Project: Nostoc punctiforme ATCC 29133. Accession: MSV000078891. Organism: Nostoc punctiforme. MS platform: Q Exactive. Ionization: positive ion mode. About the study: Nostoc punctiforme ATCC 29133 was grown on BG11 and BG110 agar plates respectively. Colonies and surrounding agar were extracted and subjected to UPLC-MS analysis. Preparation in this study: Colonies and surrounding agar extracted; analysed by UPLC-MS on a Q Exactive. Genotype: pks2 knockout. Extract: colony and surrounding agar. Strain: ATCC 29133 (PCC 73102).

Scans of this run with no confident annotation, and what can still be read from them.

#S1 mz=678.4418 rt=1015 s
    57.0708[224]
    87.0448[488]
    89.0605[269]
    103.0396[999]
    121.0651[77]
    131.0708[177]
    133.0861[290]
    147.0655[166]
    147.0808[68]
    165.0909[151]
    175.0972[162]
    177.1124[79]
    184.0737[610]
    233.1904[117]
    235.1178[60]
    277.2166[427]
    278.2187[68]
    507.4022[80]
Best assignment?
Small ions: 103.0396 C4H7O3+, 89.0605 C4H9O2+, 87.0448 C4H7O2+, 57.0708 C4H9+. Formula: undetermined. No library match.

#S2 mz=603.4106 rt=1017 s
    57.0708[349] C4H9+
    87.0448[175] C4H7O2+
    89.0604[999] C4H9O2+
    95.0864[40] C7H11+
    121.0652[195] C8H9O+
    131.0707[59] C6H11O3+
    133.0862[680] C6H13O3+
    147.0806[100] C10H11O+
    149.0964[45] C10H13O+
    165.0911[187] C10H13O2+
    177.1125[163] C8H17O4+
    209.1176[63] C12H17O3+
    233.1902[280] C16H25O+
    234.1941[43]
    259.2069[39]
    277.2165[410] C18H29O2+
    278.2194[64]
    326.3781[103]
Which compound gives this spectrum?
Tentatively Igepal CA, CC(C)(C)CC(C)(C)c1ccc(OCCOCCOCCOCCOCCOCCOCCOCCOCCO)cc1 (C32H58O10, [M+H]+). Likely class: Benzene and substituted derivatives.
Ranked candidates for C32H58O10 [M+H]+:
  Igepal CA, CC(C)(C)CC(C)(C)c1ccc(OCCOCCOCCOCCOCCOCCOCCOCCOCCO)cc1, p=57%
  not listed, p=43%

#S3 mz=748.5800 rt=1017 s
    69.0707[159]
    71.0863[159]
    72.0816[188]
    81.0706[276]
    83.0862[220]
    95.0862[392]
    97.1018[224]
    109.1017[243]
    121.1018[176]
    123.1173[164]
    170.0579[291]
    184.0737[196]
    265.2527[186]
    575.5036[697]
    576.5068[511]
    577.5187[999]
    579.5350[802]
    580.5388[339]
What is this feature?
Small ions: 123.1173 C9H15+, 121.1018 C9H13+, 109.1017 C8H13+, 97.1018 C7H13+, 95.0862 C7H11+, 83.0862 C6H11+, 81.0706 C6H9+, 72.0816 C4H10N+, 71.0863 C5H11+, 69.0707 C5H9+. Formula: undetermined. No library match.

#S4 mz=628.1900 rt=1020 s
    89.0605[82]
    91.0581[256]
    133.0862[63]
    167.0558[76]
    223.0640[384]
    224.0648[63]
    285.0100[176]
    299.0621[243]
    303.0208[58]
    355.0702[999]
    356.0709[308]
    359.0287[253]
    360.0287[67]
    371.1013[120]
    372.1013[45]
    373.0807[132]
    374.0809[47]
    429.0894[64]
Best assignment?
Likely siloxane background ion.

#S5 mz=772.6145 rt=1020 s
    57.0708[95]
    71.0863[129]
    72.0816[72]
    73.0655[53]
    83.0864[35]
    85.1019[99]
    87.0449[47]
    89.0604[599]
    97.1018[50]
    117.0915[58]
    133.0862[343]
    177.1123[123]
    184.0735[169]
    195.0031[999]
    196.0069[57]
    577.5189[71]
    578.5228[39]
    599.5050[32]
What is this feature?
Small ions: 97.1018 C7H13+, 89.0604 C4H9O2+, 85.1019 C6H13+, 72.0816 C4H10N+, 71.0863 C5H11+, 57.0708 C4H9+. Formula: undetermined. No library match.

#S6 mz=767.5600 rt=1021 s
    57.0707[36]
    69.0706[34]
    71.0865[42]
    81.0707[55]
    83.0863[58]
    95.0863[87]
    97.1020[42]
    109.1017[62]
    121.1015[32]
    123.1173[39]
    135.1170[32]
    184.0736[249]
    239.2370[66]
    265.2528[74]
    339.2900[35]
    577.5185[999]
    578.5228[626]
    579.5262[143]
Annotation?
Small ions: 109.1017 C8H13+, 95.0863 C7H11+, 83.0863 C6H11+, 81.0707 C6H9+. Formula: undetermined. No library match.

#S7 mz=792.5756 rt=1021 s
    69.0456[29]
    69.0708[44] C5H9+
    81.0707[64] C6H9+
    83.0863[67] C6H11+
    95.0863[101] C7H11+
    97.1020[46] C7H13+
    109.1016[62] C8H13+
    111.1173[34]
    121.1017[35]
    135.1170[39]
    151.1484[25]
    184.0735[161] C5H15NO4P+
    198.9747[297]
    247.2433[37]
    265.2529[129] C18H33O+
    339.2897[82] C21H39O3+
    603.5359[999] C39H71O4+
    604.5388[462]
Best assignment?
Best ion formula, uncertain: C42H83NO10P+. Likely class: Glycerophospholipids.

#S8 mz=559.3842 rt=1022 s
    57.0709[349] C4H9+
    87.0448[122] C4H7O2+
    89.0605[999] C4H9O2+
    90.0640[40]
    101.0718[50]
    121.0653[220] C8H9O+
    131.0707[52] C6H11O3+
    133.0863[688] C6H13O3+
    134.0896[35]
    147.0806[104] C10H11O+
    165.0913[236] C10H13O2+
    177.1125[117] C8H17O4+
    209.1178[83] C12H17O3+
    233.1902[278] C16H25O+
    234.1936[47]
    277.2165[403] C18H29O2+
    278.2197[74]
    312.3607[48]
Best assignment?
Tentatively Anapoe-X-114, CC(C)(C)CC(C)(C)c1ccc(OCCOCCOCCOCCOCCOCCOCCOCCO)cc1 (C30H54O9, [M+H]+). Likely class: Benzene and substituted derivatives.
Ranked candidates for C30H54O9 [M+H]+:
  Anapoe-X-114, CC(C)(C)CC(C)(C)c1ccc(OCCOCCOCCOCCOCCOCCOCCOCCO)cc1, p=69%
  not listed, p=31%

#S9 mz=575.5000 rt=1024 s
    57.0707[290] C4H9+
    87.0446[145] C4H7O2+
    89.0603[926]
    121.0651[149] C8H9O+
    131.0704[65] C6H11O3+
    133.0861[999]
    147.0804[73] C10H11O+
    165.0911[293] C10H13O2+
    167.1072[41] C10H15O2+
    177.1123[350]
    191.1068[71] C12H15O2+
    209.1170[129] C12H17O3+
    221.1380[48]
    233.1900[260] C16H25O+
    277.2162[594] C18H29O2+
    321.2420[110] C20H33O3+
    447.2585[125]
    559.3826[83]
What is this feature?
Best ion formula, uncertain: C37H67O4+. A better scan would help confirm this.

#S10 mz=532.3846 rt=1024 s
    57.0708[288] C4H9+ from *C(C)(C)C
    73.0292[64] C3H5O2+
    87.0448[108] C4H7O2+
    89.0604[963]
    121.0652[197] C8H9O+
    133.0862[999]
    147.0807[76] C10H11O+
    165.0912[362] C10H13O2+
    177.1124[370]
    195.0032[185]
    209.1176[214] C12H17O3+
    233.1902[232] C16H25O+ from *CCOc1ccc(C(C)(C)CC(C)(C)C)cc1
    277.2164[497] C18H29O2+ from *CCOCCOc1ccc(C(C)(C)CC(C)(C)C)cc1
    278.2202[98]
    315.1809[61] C16H27O6+
    321.2419[89]
    403.2329[287] C20H35O8+ from *c1ccc(OCCOCCOCCOCCOCCOCCOCCO)cc1
    515.3566[100]
Identity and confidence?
Likely CC(C)(C)CC(C)(C)c1ccc(OCCOCCOCCOCCOCCOCCOCCO)cc1 (C28H50O8, [M+NH4]+). Likely class: Benzene and substituted derivatives.
Ranked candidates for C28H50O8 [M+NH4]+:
  CC(C)(C)CC(C)(C)c1ccc(OCCOCCOCCOCCOCCOCCOCCO)cc1, p=78%
  not listed, p=22%

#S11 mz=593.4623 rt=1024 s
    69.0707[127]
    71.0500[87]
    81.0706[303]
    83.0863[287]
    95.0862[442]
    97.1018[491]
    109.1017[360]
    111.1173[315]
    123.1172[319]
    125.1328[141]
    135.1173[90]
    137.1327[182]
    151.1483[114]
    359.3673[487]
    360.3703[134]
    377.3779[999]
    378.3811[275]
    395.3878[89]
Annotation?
Small ions: 151.1483 C11H19+, 137.1327 C10H17+, 135.1173 C10H15+, 125.1328 C9H17+, 123.1172 C9H15+, 111.1173 C8H15+, 109.1017 C8H13+, 97.1018 C7H13+, 95.0862 C7H11+, 83.0863 C6H11+, 81.0706 C6H9+, 71.0500 C4H7O+, 69.0707 C5H9+. Formula: undetermined. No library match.

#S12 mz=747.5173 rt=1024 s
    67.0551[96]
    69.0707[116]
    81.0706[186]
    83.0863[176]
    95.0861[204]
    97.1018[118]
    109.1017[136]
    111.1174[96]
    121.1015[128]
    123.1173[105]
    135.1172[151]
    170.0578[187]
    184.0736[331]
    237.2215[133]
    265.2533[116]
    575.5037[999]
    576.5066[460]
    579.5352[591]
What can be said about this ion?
Small ions: 135.1172 C10H15+, 123.1173 C9H15+, 121.1015 C9H13+, 111.1174 C8H15+, 109.1017 C8H13+, 97.1018 C7H13+, 95.0861 C7H11+, 83.0863 C6H11+, 81.0706 C6H9+, 69.0707 C5H9+, 67.0551 C5H7+. Formula candidates: C40H76O10P+, score 0.34. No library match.

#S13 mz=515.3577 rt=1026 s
    57.0708[388] C4H9+ from *C(C)(C)C
    87.0447[93] C4H7O2+
    89.0604[999]
    90.0639[38]
    109.1017[32]
    121.0652[296] C8H9O+
    133.0862[707]
    134.0893[39]
    147.0807[85] C10H11O+
    149.0961[49] C10H13O+
    165.0912[335] C10H13O2+
    177.1125[164]
    191.1069[38]
    209.1177[104] C12H17O3+
    233.1903[303] C16H25O+ from *CCOc1ccc(C(C)(C)CC(C)(C)C)cc1
    234.1935[49]
    277.2163[340] C18H29O2+ from *CCOCCOc1ccc(C(C)(C)CC(C)(C)C)cc1
    278.2210[67]
Which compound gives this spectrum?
Likely CC(C)(C)CC(C)(C)c1ccc(OCCOCCOCCOCCOCCOCCOCCO)cc1 (C28H50O8, [M+H]+). Likely class: Benzene and substituted derivatives.
Ranked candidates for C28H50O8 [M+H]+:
  CC(C)(C)CC(C)(C)c1ccc(OCCOCCOCCOCCOCCOCCOCCO)cc1, p=71%
  not listed, p=29%

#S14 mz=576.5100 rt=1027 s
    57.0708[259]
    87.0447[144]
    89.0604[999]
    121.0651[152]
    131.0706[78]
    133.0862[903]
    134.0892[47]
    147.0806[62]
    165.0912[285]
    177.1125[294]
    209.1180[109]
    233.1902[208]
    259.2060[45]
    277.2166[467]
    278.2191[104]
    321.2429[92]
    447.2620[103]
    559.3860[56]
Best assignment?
Small ions: 89.0604 C4H9O2+, 87.0447 C4H7O2+, 57.0708 C4H9+. Formula: undetermined. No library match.

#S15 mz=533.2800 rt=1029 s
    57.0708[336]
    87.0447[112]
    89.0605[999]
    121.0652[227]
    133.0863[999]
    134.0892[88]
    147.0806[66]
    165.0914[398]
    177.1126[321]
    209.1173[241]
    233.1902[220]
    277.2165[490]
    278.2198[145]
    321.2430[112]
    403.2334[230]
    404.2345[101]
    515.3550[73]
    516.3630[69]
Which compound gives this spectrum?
Small ions: 89.0605 C4H9O2+, 87.0447 C4H7O2+, 57.0708 C4H9+. Formula: undetermined. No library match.

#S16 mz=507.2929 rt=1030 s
    57.0708[61] C4H9+
    71.0864[61] C5H11+
    81.0706[22] C6H9+
    83.0863[26] C6H11+
    85.1019[39] C6H13+
    89.0604[128] C4H9O2+
    95.0862[32] C7H11+
    96.9958[91]
    119.0163[28]
    133.0862[98] C6H13O3+
    195.0032[342]
    219.2112[30] C16H27+
    237.2216[53]
    239.1487[29] C10H23O6+
    311.2585[41]
    313.2739[107] C19H37O3+
    489.4612[25]
    507.2932[999] precursor
What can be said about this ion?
Composition C26H44NaO8+; not identified further. Another ion of the same compound would help confirm this.

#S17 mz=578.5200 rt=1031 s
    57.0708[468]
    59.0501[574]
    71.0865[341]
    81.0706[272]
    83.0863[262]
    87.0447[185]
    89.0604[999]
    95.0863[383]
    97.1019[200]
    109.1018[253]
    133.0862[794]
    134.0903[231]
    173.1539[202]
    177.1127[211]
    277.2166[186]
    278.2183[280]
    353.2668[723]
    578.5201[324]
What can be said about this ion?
Small ions: 109.1018 C8H13+, 97.1019 C7H13+, 95.0863 C7H11+, 89.0604 C4H9O2+, 87.0447 C4H7O2+, 83.0863 C6H11+, 81.0706 C6H9+, 71.0865 C5H11+, 59.0501 C3H7O+, 57.0708 C4H9+. Formula: undetermined. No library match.

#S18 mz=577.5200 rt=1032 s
    57.0708[460] C4H9+
    59.0501[381] C3H7O+
    71.0864[187] C5H11+
    73.0293[198] C3H5O2+
    81.0706[203] C6H9+
    83.0862[218] C6H11+
    87.0448[144] C4H7O2+
    89.0605[999]
    95.0863[299] C7H11+
    97.1020[166] C7H13+
    109.1017[158] C8H13+
    133.0863[955]
    165.0913[236] C10H13O2+
    177.1128[288]
    233.1911[173] C16H25O+
    277.2163[479] C18H29O2+
    278.2198[178]
    577.5188[302] precursor
Annotation?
Best ion formula, uncertain: C37H69O4+.

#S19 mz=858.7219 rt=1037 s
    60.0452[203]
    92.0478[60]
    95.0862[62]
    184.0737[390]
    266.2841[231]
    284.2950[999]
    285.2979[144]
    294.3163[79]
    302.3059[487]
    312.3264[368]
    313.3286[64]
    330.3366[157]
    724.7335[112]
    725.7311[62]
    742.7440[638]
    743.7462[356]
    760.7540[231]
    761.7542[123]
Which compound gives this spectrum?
Small ions: 95.0862 C7H11+, 60.0452 C2H6NO+. Formula: undetermined. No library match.

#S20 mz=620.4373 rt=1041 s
    57.0708[226] C4H9+
    71.0864[183] C5H11+
    73.0293[679] C3H5O2+
    83.0865[104] C6H11+
    87.0450[175] C4H7O2+
    89.0604[999] C4H9O2+
    95.0863[126] C7H11+
    97.1017[116] C7H13+
    109.1016[129] C8H13+
    133.0863[848] C6H13O3+
    165.0915[111] C10H13O2+
    177.1126[269] C8H17O4+
    184.0734[137] C9H12O4+•
    211.1337[209] C12H19O3+
    233.1897[225] C16H25O+
    277.2166[430] C18H29O2+
    387.3976[102]
    405.4105[217] C28H53O+
Which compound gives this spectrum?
[M+NH4]+ of C32H58O10; a weak lead is CCCCCCCCc1ccc(OCCOCCOCCOCCOCCOCCOCCOCCOCCO)cc1 or something close to it.
Ranked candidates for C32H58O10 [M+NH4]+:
  CCCCCCCCc1ccc(OCCOCCOCCOCCOCCOCCOCCOCCOCCO)cc1, p=31%
  Igepal CA, CC(C)(C)CC(C)(C)c1ccc(OCCOCCOCCOCCOCCOCCOCCOCCOCCO)cc1, p=25%
  not listed, p=44%

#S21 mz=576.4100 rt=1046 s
    57.0708[404] C4H9+
    59.0501[314] C3H7O+
    69.0708[365] C5H9+
    71.0864[393] C5H11+
    73.0292[781] C3H5O2+
    81.0707[577] C6H9+
    83.0862[519] C6H11+
    89.0604[999] C4H9O2+
    95.0862[681] C7H11+
    97.1018[454] C7H13+
    109.1017[490] C8H13+
    111.1171[244] C8H15+
    121.1016[373] C9H13+
    123.1176[223] C9H15+
    133.0862[973] C6H13O3+
    135.1171[323] C10H15+
    177.1122[288] C8H17O4+
    277.2164[504] C18H29O2+
Identity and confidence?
Ion C30H58NO9+, likely [M+NH4]+ of C30H54O9; structure open.
Ranked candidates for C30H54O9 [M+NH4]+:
  Anapoe-X-114, CC(C)(C)CC(C)(C)c1ccc(OCCOCCOCCOCCOCCOCCOCCOCCO)cc1, p=20%
  CCCCCCCCc1ccc(OCCOCCOCCOCCOCCOCCOCCOCCO)cc1, p=7%
  not listed, p=73%

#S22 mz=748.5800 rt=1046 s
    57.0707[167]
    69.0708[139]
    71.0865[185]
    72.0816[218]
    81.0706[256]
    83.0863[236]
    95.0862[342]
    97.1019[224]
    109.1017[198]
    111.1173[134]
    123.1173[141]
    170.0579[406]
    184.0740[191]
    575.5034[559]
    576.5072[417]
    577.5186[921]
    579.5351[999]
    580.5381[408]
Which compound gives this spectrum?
Small ions: 123.1173 C9H15+, 111.1173 C8H15+, 109.1017 C8H13+, 97.1019 C7H13+, 95.0862 C7H11+, 83.0863 C6H11+, 81.0706 C6H9+, 72.0816 C4H10N+, 71.0865 C5H11+, 69.0708 C5H9+, 57.0707 C4H9+. Formula: undetermined. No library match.

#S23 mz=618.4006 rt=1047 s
    83.0499[25]
    107.0504[22]
    149.0603[35]
    163.1114[31]
    219.1739[21]
    267.1229[999] C14H19O5+
    268.1262[119]
    323.1855[967] C18H27O5+
    324.1889[176]
    379.2482[29]
    415.1754[480]
    416.1789[114]
    433.1858[134] C23H29O8+
    434.1899[27]
    471.2381[289]
    472.2415[104]
    527.3010[308]
    528.3043[102]
What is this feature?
Ion C35H56NO8+, likely [M+NH4]+ of C35H52O8; structure open.
Ranked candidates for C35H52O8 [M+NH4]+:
  CC(C)(C)c1cc(CCC(=O)OCC(CO)(CO)COC(=O)CCc2cc(C(C)(C)C)c(O)c(C(C)(C)C)c2)ccc1O (in silico), p=16%
  not listed, p=84%

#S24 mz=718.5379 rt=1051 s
    57.0708[56] C4H9+
    69.0455[43]
    69.0708[58] C5H9+
    71.0863[65] C5H11+
    81.0706[104] C6H9+
    83.0864[82] C6H11+
    85.1020[60] C6H13+
    95.0862[137] C7H11+
    97.1017[71] C7H13+
    109.1016[86] C8H13+
    121.1019[42] C9H13+
    123.1171[51] C9H15+
    135.1169[47] C10H15+
    184.0740[61] C5H15NO4P+
    253.2522[44] C17H33O+
    470.1714[64]
    577.5195[999] C37H69O4+
    578.5229[423]
Identity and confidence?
Best ion formula, uncertain: C39H77NO8P+. Likely class: Glycerophospholipids. A better scan would help confirm this.

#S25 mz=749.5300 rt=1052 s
    57.0708[172] C4H9+
    71.0864[189] C5H11+
    72.0816[205]
    81.0706[225] C6H9+
    83.0862[243] C6H11+
    85.1018[161] C6H13+
    95.0862[356] C7H11+
    97.1019[179] C7H13+
    109.1017[215] C8H13+
    123.1172[151] C9H15+
    170.0580[401] C8H10O4+•
    184.0737[157] C9H12O4+•
    239.2373[181] C16H31O+
    576.5076[336]
    577.5185[999] C37H69O4+
    578.5223[443]
    579.5349[733] C37H71O4+
    580.5391[475]
Annotation?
Best ion formula, uncertain: C40H78O10P+.
